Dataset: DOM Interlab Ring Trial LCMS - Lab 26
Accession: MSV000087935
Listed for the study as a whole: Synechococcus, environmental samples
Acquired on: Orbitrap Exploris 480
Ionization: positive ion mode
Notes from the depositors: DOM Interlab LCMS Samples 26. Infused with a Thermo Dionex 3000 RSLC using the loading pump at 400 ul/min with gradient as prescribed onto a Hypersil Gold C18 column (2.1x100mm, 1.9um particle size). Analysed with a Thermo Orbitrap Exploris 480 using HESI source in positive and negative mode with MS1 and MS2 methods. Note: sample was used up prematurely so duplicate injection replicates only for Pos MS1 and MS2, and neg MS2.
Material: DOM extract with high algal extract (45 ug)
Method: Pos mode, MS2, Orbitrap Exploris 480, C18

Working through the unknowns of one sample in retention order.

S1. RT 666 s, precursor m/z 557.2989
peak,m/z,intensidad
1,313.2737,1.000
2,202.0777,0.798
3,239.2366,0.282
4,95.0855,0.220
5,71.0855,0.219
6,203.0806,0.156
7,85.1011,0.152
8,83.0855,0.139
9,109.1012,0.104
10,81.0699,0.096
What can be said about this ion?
A weak lead: SQMG 16:0, C25H48O11S, [M+H]+. Estimated probability 0.54.
Assigned peaks: 71.0855 = C5H11+; 81.0699 = C6H9+; 83.0855 = C6H11+; 85.1011 = C6H13+; 95.0855 = C7H11+; 109.1012 = C8H13+; 239.2366 = C16H31O+; 313.2737 = C19H37O3+

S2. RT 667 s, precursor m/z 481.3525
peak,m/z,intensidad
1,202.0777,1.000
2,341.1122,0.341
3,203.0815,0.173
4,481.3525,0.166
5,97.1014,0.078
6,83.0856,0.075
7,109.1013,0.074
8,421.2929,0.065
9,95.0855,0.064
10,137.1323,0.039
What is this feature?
Fragments with one fitting formula: 109.1013 C8H13+, 97.1014 C7H13+, 95.0855 C7H11+, 83.0856 C6H11+.

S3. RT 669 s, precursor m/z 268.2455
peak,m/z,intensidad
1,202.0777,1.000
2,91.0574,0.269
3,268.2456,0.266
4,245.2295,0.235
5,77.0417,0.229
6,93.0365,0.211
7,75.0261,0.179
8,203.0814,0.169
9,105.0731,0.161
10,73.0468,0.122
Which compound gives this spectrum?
Not annotated.

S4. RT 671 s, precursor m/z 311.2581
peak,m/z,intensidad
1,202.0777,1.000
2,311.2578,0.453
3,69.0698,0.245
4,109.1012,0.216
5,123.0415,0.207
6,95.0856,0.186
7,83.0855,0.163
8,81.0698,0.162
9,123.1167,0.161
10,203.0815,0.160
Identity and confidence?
Composition C19H35O3+; not identified further. Estimated probability 1.00.
Assigned peaks: 69.0698 = C5H9+; 81.0698 = C6H9+; 83.0855 = C6H11+; 95.0856 = C7H11+; 109.1012 = C8H13+; 123.1167 = C9H15+; 311.2578 = C19H35O3+ (precursor)

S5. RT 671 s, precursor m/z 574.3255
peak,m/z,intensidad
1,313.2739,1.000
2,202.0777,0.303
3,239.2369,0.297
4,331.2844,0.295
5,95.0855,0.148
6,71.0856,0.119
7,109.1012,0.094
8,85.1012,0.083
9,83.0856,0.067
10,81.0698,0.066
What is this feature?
A weak lead: SQMG 16:0, C25H48O11S, [M+NH4]+. Estimated probability 0.54.
Assigned peaks: 71.0856 = C5H11+; 81.0698 = C6H9+; 83.0856 = C6H11+; 85.1012 = C6H13+; 95.0855 = C7H11+; 109.1012 = C8H13+; 239.2369 = C16H31O+; 313.2739 = C19H37O3+; 331.2844 = C19H39O4+

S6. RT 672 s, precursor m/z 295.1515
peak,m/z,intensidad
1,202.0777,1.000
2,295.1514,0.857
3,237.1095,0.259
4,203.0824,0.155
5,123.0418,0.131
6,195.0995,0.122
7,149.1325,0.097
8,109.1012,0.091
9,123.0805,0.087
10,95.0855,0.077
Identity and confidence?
Probably not a sample metabolite as such: magnesium adduct ion, MgC16H24O2Na+. Estimated probability 0.56.

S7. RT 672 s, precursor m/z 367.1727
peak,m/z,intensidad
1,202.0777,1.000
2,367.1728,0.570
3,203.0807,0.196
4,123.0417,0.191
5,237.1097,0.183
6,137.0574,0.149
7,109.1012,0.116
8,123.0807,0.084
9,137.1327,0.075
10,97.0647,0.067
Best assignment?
Ion C17H28NaO7+, likely [M+Na]+ of C17H28O7; structure open.

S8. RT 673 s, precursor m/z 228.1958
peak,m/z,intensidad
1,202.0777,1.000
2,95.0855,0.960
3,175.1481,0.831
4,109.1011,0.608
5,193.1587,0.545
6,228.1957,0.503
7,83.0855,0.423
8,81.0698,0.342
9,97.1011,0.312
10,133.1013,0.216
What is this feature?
Composition C13H26NO2+; not identified further. Estimated probability 1.00.
Assigned peaks: 81.0698 = C6H9+; 83.0855 = C6H11+; 95.0855 = C7H11+; 97.1011 = C7H13+; 109.1011 = C8H13+; 133.1013 = C10H13+ (C3H13NO2 lost); 175.1481 = C13H19+ (2 H2O + NH3 lost); 193.1587 = C13H21O+ (H2O + NH3 lost); 228.1957 = C13H26NO2+ (precursor)

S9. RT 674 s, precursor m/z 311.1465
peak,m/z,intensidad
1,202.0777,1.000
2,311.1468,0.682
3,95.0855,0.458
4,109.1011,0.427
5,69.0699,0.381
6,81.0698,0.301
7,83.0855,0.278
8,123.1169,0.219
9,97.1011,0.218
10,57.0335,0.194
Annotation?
Ion formula probably C14H24NaO6+. This spectrum alone may not be enough to confirm it. Estimated probability 0.76.
Assigned peaks: 57.0335 = C3H5O+; 69.0699 = C5H9+; 81.0698 = C6H9+; 83.0855 = C6H11+; 95.0855 = C7H11+; 97.1011 = C7H13+; 109.1011 = C8H13+; 123.1169 = C9H15+; 311.1468 = C14H24NaO6+ (precursor)

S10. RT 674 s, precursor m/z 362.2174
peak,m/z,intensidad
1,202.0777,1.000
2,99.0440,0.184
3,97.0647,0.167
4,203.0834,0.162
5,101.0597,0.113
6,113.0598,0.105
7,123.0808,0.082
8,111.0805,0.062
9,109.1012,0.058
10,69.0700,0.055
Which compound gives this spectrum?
Ion formula probably C17H32NO7+. Another ion of the same compound would help confirm this. Some main peaks are unassigned, so the spectrum may be mixed.

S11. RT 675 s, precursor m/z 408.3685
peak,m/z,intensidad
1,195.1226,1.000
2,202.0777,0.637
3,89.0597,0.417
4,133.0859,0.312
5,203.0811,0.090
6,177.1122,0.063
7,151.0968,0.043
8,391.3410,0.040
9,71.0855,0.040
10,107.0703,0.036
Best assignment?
Ion C22H50NO5+, likely [M+NH4]+ of C22H46O5; structure open. Estimated probability 0.84.
Assigned peaks: 151.0968 = C6H15O4+; 195.1226 = C8H19O5+; 391.3410 = C22H47O5+ (NH3 lost)
Possible structures for C22H46O5 [M+NH4]+ (probability): 0.23 2-[2-[2-(2-tetradecoxyethoxy)ethoxy]ethoxy]ethanol, CCCCCCCCCCCCCCOCCOCCOCCOCCO; 0.03 CCCCCCCCCCCCC(C)OCCOCCOCCOCCO (in silico); 0.74 none of these

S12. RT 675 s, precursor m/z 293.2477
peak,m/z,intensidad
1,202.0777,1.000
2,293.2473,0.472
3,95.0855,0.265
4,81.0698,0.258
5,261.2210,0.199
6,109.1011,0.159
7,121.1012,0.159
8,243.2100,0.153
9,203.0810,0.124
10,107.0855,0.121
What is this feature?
Ion C19H33O2+, likely [M+H]+ of C19H32O2; structure open. Likely class: Fatty Acyls. Estimated probability 0.83.
Assigned peaks: 81.0698 = C6H9+; 95.0855 = C7H11+; 107.0855 = C8H11+; 109.1011 = C8H13+; 243.2100 = C18H27+ (CH6O2 lost); 261.2210 = C18H29O+ (CH4O lost); 293.2473 = C19H33O2+ (precursor)

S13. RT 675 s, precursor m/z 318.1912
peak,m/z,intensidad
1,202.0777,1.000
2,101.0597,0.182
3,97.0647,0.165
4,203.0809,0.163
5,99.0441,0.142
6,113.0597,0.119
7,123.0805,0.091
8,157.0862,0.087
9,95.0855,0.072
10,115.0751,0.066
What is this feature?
Ion formula probably C15H28NO6+. This spectrum alone may not be enough to confirm it. Some main peaks are unassigned, so the spectrum may be mixed.

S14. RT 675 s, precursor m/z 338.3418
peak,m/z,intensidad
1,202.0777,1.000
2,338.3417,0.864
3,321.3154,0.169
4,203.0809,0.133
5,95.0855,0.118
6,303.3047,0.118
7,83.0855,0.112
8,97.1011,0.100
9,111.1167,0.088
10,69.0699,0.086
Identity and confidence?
Composition C22H44NO+; not identified further.

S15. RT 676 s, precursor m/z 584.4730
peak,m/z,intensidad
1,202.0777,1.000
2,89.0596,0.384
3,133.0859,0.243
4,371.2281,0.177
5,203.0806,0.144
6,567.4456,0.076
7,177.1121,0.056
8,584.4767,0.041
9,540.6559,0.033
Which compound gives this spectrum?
Ion C30H66NO9+, likely [M+NH4]+ of C30H62O9; structure open.

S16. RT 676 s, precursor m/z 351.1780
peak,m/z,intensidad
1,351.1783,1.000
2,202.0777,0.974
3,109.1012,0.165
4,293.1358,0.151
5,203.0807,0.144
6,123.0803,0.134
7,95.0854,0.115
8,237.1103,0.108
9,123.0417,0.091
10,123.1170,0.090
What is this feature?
Ion formula probably C17H28NaO6+.

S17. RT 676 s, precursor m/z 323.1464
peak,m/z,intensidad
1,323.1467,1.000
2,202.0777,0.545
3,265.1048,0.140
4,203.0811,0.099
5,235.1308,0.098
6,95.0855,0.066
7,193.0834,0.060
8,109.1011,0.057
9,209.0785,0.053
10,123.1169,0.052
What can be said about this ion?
Ion formula probably C15H24NaO6+.

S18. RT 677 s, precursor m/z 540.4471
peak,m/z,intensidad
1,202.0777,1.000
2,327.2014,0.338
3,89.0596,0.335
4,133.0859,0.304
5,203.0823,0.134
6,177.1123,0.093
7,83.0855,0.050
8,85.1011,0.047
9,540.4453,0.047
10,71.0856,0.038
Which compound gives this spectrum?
Ion C28H62NO8+, likely [M+NH4]+ of C28H58O8; structure open.

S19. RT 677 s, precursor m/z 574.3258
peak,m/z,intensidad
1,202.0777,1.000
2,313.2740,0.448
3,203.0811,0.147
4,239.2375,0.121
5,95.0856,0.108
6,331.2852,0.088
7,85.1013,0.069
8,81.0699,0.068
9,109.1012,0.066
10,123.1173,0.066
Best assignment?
A weak lead: SQMG 16:0, C25H48O11S, [M+NH4]+. Estimated probability 0.53.
Assigned peaks: 81.0699 = C6H9+; 85.1013 = C6H13+; 95.0856 = C7H11+; 109.1012 = C8H13+; 123.1173 = C9H15+; 239.2375 = C16H31O+; 313.2740 = C19H37O3+; 331.2852 = C19H39O4+

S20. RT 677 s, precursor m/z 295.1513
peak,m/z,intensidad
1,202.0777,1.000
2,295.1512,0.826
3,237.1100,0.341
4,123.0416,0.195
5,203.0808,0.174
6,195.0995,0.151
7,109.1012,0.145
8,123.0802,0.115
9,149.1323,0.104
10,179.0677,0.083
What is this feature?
Probably not a sample metabolite as such: magnesium adduct ion, MgC16H24O2Na+. Estimated probability 0.56.

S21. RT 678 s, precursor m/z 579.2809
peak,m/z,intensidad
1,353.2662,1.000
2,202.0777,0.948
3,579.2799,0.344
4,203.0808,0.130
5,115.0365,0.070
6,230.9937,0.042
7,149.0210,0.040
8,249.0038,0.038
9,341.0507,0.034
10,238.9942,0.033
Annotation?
A weak lead: SQMG 16:0, C25H48O11S, [M+Na]+. Estimated probability 0.64.
Assigned peaks: 115.0365 = C3H8NaO3+; 230.9937 = C6H8NaO6S+; 353.2662 = C19H38NaO4+; 579.2799 = C25H48NaO11S+ (precursor)

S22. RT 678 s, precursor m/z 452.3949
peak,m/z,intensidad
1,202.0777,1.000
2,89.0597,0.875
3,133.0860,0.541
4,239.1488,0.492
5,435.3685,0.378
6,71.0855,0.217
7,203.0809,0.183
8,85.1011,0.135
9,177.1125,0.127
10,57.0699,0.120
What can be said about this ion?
Ion C24H54NO6+, likely [M+NH4]+ of C24H50O6; structure open. Estimated probability 0.74.
Assigned peaks: 57.0699 = C4H9+; 71.0855 = C5H11+; 85.1011 = C6H13+; 239.1488 = C10H23O6+; 435.3685 = C24H51O6+ (NH3 lost)
Possible structures for C24H50O6 [M+NH4]+ (probability): 0.38 CCCCCCCCCCCCCCOCCOCCOCCOCCOCCO; 0.62 none of these

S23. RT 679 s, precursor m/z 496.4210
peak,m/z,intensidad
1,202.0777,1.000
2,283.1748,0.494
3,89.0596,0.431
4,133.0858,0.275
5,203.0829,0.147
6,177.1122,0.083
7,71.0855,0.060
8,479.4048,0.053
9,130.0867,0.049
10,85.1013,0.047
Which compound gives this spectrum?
Ion C26H58NO7+, likely [M+NH4]+ of C26H54O7; structure open. Estimated probability 0.91.
Assigned peaks: 71.0855 = C5H11+; 85.1013 = C6H13+; 283.1748 = C12H27O7+
Possible structures for C26H54O7 [M+NH4]+ (probability): 0.48 3,6,9,12,15,18-Hexaoxadotriacontan-1-ol, CCCCCCCCCCCCCCOCCOCCOCCOCCOCCOCCO; 0.52 none of these

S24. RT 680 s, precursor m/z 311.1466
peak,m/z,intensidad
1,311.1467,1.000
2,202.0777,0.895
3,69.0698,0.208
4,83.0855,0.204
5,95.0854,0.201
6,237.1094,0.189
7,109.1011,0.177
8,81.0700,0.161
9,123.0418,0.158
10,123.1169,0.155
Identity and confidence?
Ion formula probably C14H24NaO6+. Estimated probability 0.65.
Assigned peaks: 69.0698 = C5H9+; 81.0700 = C6H9+; 83.0855 = C6H11+; 95.0854 = C7H11+; 109.1011 = C8H13+; 123.0418 = C5H8NaO2+; 123.1169 = C9H15+; 237.1094 = C11H18NaO4+ (C3H6O2 lost); 311.1467 = C14H24NaO6+ (precursor)

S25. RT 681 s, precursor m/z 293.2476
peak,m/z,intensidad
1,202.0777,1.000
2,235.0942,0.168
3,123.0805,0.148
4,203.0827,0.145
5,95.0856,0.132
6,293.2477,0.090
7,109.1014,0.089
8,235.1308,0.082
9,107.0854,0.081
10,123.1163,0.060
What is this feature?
Ion formula probably C19H33O2+.

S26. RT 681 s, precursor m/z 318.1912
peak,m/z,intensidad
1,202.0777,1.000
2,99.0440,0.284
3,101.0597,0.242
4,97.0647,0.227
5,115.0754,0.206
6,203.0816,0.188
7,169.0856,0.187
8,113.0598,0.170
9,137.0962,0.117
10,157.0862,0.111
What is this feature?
Ion formula probably C15H28NO6+. This spectrum alone may not be enough to confirm it. Estimated probability 0.78.
Assigned peaks: 97.0647 = C6H9O+; 99.0440 = C5H7O2+; 101.0597 = C5H9O2+; 113.0598 = C6H9O2+; 115.0754 = C6H11O2+; 137.0962 = C9H13O+; 157.0862 = C8H13O3+; 169.0856 = C9H13O3+

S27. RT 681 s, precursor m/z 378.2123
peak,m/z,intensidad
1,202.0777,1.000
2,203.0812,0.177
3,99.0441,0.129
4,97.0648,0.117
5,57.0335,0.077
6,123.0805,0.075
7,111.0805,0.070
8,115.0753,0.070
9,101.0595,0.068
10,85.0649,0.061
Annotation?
Ion formula probably C17H32NO8+. Estimated probability 0.59.
Assigned peaks: 57.0335 = C3H5O+; 85.0649 = C5H9O+; 97.0648 = C6H9O+; 99.0441 = C5H7O2+; 101.0595 = C5H9O2+; 111.0805 = C7H11O+; 115.0753 = C6H11O2+
Possible structures for C17H28O8 [M+NH4]+ (probability): 0.19 C(OCC(COCC1CO1)(COCC1CO1)COCC1CO1)C1CO1; 0.81 none of these

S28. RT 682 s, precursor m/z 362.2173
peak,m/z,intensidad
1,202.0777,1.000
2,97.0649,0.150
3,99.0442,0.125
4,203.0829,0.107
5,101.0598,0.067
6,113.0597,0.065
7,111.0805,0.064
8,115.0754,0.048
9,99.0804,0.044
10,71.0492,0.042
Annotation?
Ion formula probably C17H32NO7+. Another ion of the same compound would help confirm this. Some main peaks are unassigned, so the spectrum may be mixed.

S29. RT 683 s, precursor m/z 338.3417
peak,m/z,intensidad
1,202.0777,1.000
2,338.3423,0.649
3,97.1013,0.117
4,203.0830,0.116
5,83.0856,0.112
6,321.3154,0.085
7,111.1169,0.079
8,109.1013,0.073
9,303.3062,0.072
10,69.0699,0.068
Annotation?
Composition C22H44NO+; not identified further. Some main peaks are unassigned, so the spectrum may be mixed.

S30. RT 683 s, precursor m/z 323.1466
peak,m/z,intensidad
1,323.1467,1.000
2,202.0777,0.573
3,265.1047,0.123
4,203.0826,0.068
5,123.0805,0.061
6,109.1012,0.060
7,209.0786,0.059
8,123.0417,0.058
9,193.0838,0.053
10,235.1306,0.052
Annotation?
Ion formula probably C15H24NaO6+.

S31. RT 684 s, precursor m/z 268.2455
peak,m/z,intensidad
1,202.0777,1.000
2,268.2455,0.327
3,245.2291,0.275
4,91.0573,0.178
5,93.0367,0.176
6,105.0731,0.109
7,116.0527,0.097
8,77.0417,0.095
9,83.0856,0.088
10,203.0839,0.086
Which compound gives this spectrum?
No annotation.

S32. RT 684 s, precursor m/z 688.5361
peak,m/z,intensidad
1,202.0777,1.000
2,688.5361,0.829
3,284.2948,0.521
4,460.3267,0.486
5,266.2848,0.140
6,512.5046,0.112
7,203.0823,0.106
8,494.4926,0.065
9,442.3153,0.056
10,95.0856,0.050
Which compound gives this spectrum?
Tentatively alpha-glucuronyl ceramide, CCCCCCCCCCCCCCCC(O)C(COC1OC(C(=O)O)C(O)C(O)C1O)NC(=O)CCCCCCCCCCCCC or a related isomer (C38H73NO9, [M+H]+). Estimated probability 0.50.
Assigned peaks: 95.0856 = C7H11+; 266.2848 = C18H36N+; 284.2948 = C18H38NO+; 442.3153 = C24H44NO6+; 460.3267 = C24H46NO7+; 494.4926 = C32H64NO2+; 512.5046 = C32H66NO3+; 688.5361 = C38H74NO9+ (precursor)
Possible structures for C38H73NO9 [M+H]+ (probability): 0.46 alpha-glucuronyl ceramide, CCCCCCCCCCCCCCCC(O)C(COC1OC(C(=O)O)C(O)C(O)C1O)NC(=O)CCCCCCCCCCCCC; 0.05 CCCCCCCCCCCCCCCC(O)C(NC(=O)CCCCCCCCCCCCC)C(O)C1OC(C(=O)O)C(O)C(O)C1O; 0.49 none of these

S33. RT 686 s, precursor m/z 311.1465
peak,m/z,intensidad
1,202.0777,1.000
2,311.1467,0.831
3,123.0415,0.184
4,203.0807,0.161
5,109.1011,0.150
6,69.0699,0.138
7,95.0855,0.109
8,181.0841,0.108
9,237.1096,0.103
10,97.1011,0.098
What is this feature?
Ion formula probably C14H24NaO6+.

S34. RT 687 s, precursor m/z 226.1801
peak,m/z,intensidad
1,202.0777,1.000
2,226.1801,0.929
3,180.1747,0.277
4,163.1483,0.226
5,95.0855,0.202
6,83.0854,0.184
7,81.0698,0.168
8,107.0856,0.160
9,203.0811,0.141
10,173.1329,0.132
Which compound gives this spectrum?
Composition C13H24NO2+; not identified further. Estimated probability 0.99.
Assigned peaks: 81.0698 = C6H9+; 83.0854 = C6H11+; 95.0855 = C7H11+; 107.0856 = C8H11+; 163.1483 = C12H19+ (CH5NO2 lost); 173.1329 = C13H17+ (2 H2O + NH3 lost); 180.1747 = C12H22N+ (CH2O2 lost); 226.1801 = C13H24NO2+ (precursor)
